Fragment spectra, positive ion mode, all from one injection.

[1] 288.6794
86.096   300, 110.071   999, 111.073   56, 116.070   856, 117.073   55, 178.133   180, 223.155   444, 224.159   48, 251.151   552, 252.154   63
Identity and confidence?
Small ions: 86.096 C5H12N+. Retention 2.5 min.

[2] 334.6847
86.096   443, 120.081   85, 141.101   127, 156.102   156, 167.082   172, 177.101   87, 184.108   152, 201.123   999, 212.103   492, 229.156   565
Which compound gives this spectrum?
Small ions: 86.096 C5H12N+. Retention 2.5 min.

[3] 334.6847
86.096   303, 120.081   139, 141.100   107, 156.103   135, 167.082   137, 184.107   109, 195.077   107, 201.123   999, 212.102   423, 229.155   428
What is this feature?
Small ions: 86.096 C5H12N+. Retention 2.6 min.

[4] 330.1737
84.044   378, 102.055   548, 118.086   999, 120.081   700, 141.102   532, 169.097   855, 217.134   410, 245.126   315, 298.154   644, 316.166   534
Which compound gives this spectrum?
Small ions: 118.086 C5H12NO2+, 102.055 C4H8NO2+, 84.044 C4H6NO+. Retention 2.6 min.

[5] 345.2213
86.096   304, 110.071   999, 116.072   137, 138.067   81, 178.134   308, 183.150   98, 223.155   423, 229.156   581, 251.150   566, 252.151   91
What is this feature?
Probably not a sample metabolite as such: magnesium adduct ion, MgC13H34N2O5Na+. (p = 0.51). Retention 2.7 min.

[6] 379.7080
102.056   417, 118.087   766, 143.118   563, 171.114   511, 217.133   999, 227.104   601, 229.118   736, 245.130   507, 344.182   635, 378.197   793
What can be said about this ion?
Small ions: 143.118 C7H15N2O+, 118.087 C5H12NO2+. Retention 2.7 min.

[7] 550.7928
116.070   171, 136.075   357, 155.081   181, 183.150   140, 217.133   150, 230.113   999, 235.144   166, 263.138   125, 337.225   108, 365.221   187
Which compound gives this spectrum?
Small ions: 116.070 C5H10NO2+. Retention 2.7 min.

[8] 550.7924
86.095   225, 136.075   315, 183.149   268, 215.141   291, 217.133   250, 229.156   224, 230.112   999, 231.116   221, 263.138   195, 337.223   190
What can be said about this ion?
Small ions: 86.095 C5H12N+. Retention 2.8 min.

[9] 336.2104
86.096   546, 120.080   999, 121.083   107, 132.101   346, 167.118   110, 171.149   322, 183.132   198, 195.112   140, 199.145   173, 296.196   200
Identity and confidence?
Small ions: 86.096 C5H12N+. Retention 2.8 min.

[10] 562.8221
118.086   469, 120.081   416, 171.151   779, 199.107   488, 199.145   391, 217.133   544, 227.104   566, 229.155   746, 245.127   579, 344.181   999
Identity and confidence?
Small ions: 118.086 C5H12NO2+. Retention 2.8 min.

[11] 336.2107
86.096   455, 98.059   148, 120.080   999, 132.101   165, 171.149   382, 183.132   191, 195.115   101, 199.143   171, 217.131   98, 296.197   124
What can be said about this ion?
Small ions: 86.096 C5H12N+. Retention 2.8 min.

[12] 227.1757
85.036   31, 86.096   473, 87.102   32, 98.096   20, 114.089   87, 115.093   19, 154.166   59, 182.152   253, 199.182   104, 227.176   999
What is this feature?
C12H23N2O2+; most likely C12H22N2O2 as [M+H]+. No structure assigned. Likely class: Carboxylic acids and derivatives. This scan alone may not settle the call. (p = 0.91). Retention 2.8 min.
Structure candidates for C12H22N2O2 [M+H]+, most likely first: Cyclo(L-leucyl-leucyl), CC(C)CC1NC(=O)C(CC(C)C)NC1=O 0.30; Cyclo-(Leu-Ile), CCC(C)C1N=C(O)C(CC(C)C)N=C1O 0.09; cyclo(L-isoleucyl-isoleucyl), CCC(C)C1NC(=O)C(C(C)CC)NC1=O 0.05; something else 0.56

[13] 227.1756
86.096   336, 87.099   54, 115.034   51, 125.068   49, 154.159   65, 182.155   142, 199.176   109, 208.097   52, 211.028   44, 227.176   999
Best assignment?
The ion is C12H23N2O2+. Retention 2.9 min.

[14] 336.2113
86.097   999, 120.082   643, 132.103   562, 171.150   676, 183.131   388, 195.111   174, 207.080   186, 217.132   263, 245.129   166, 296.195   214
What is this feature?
Small ions: 171.150 C9H19N2O+, 132.103 C6H14NO2+. Retention 2.9 min.

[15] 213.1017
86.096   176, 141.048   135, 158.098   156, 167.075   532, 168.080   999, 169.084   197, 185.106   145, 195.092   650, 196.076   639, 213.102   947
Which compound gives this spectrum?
Precursor loses NH3 to 196.076, H2O to 195.092, CO to 185.106, CH3NO to 168.080. C13H13N2O+; most likely C13H12N2O as [M+H]+. No structure assigned. This scan alone may not settle the call. (p = 0.80). Retention 2.9 min.

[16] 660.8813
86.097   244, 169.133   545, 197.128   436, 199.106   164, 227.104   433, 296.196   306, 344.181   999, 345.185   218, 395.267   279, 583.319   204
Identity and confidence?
Small ions: 86.097 C5H12N+. Retention 2.9 min.

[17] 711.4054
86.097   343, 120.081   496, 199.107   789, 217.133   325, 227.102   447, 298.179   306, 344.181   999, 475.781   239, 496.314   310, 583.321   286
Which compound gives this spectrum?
Small ions: 86.097 C5H12N+. Retention 2.9 min.

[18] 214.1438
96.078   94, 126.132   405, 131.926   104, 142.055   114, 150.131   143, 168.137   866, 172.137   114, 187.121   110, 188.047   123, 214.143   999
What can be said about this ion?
Precursor loses CH2O2 to 168.137. C11H20NO3+; most likely C11H19NO3 as [M+H]+. No structure assigned. Retention 3.0 min.

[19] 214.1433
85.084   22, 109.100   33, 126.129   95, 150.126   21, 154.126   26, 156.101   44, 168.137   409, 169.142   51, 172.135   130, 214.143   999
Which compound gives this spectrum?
Precursor loses CH2O2 to 168.137. C11H20NO3+; most likely C11H19NO3 as [M+H]+. No structure assigned. This scan alone may not settle the call. (p = 0.91). Retention 3.0 min.
Structure candidates for C11H19NO3 [M+H]+, most likely first: 4-methyl-2-[[(Z)-4-oxopent-2-en-2-yl]amino]pentanoic acid, CC(=O)C=C(C)NC(CC(C)C)C(=O)O 0.14; CCC(C)C(NC(C)=CC(C)=O)C(=O)O (in silico) 0.08; something else 0.78

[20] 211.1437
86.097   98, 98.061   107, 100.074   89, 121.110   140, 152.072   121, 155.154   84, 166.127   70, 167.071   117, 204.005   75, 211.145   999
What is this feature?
C11H19N2O2+; most likely C11H18N2O2 as [M+H]+. No structure assigned. Retention 3.0 min.

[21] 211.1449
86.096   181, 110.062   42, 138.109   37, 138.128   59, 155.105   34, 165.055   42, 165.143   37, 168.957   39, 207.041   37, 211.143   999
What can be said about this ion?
Assigned ions: 138.128 C9H16N+, 86.096 C5H12N+. C11H19N2O2+; most likely C11H18N2O2 as [M+H]+. No structure assigned. Retention 3.1 min.

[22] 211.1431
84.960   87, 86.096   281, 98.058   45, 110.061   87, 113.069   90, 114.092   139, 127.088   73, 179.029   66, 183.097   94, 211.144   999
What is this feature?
Assigned ions: 113.069 C5H9N2O+, 86.096 C5H12N+. C11H19N2O2+; most likely C11H18N2O2 as [M+H]+. No structure assigned. Retention 3.2 min.

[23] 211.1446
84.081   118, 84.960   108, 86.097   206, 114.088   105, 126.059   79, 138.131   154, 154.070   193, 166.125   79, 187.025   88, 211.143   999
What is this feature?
[M+H]+ of C11H18N2O2; a weak lead is Cyclo(proline-leucine), CC(C)CC1NC(=O)C2CCCN2C1=O or something close to it. Retention 3.2 min.

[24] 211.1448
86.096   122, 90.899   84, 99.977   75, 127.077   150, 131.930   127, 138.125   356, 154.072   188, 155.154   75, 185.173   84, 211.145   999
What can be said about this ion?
Tentative composition C11H19N2O2+. Retention 3.3 min.

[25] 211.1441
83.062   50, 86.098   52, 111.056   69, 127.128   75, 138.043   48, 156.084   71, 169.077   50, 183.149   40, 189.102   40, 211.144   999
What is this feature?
Precursor loses CO to 183.149. The ion is C11H19N2O2+. This scan alone may not settle the call. Retention 3.3 min.

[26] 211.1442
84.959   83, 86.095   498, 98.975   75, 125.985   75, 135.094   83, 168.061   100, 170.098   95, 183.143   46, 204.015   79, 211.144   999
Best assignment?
C11H19N2O2+; most likely C11H18N2O2 as [M+H]+. No structure assigned. Retention 3.4 min.

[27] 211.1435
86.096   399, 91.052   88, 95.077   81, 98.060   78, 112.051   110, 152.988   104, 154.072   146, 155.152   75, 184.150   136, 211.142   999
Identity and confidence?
C11H19N2O2+; most likely C11H18N2O2 as [M+H]+. No structure assigned. Likely class: Carboxylic acids and derivatives. (p = 0.88). Retention 3.4 min.
Structure candidates for C11H18N2O2 [M+H]+, most likely first: Cyclo(proline-leucine), CC(C)CC1NC(=O)C2CCCN2C1=O 0.22; CCCCC1NC(=O)C2CCCN2C1=O 0.03; something else 0.75

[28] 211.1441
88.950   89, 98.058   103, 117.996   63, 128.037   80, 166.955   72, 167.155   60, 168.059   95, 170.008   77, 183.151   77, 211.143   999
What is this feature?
C11H19N2O2+; most likely C11H18N2O2 as [M+H]+. No structure assigned. Retention 3.4 min.

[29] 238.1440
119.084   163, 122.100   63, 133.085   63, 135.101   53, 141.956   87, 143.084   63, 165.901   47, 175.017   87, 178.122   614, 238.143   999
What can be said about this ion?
Precursor loses C2H4O2 to 178.122. C13H20NO3+; most likely C13H19NO3 as [M+H]+. No structure assigned. (p = 0.73). Retention 3.4 min.
Structure candidates for C13H19NO3 [M+H]+, most likely first: COC(=O)C1CCC2C(C1)C(=O)C1CCCN12 0.11; something else 0.89

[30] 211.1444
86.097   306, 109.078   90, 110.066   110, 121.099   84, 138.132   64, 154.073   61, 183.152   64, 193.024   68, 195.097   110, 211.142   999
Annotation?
C11H19N2O2+; most likely C11H18N2O2 as [M+H]+. No structure assigned. Retention 3.4 min.

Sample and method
Organism listed for the study: Homo sapiens
Acquired on: maXis
Study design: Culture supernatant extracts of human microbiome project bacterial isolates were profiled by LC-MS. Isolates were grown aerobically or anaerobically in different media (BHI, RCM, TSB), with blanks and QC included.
Sample metadata: strain: Staphylococcus epidermidis NIHLM023; medium: brain heart infusion broth; extract: SPE, 100% methanol elution; material: culture supernatant; method: C18 reverse phase, positive ESI, maXis Impact HD; setting: aerobic
Project: HMP cultures full set
